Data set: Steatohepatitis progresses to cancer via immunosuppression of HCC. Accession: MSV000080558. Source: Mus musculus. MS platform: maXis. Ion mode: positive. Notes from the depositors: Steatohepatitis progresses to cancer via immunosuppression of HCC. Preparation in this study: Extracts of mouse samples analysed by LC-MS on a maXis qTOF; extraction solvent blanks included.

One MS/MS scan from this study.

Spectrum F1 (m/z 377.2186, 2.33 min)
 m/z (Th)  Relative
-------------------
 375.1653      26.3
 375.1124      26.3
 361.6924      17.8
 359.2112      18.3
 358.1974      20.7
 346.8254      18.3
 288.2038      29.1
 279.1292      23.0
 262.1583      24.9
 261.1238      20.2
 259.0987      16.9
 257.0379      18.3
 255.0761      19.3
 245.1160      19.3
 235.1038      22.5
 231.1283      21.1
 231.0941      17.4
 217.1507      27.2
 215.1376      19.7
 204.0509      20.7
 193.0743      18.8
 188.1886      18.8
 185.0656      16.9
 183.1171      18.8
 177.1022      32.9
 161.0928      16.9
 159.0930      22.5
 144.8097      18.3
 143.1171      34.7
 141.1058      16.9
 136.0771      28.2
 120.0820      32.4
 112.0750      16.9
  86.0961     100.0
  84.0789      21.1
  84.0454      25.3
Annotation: Low-mass fragments fit 120.0820 C8H10N+, 86.0961 C5H12N+, 84.0454 C4H6NO+. No confident formula. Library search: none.
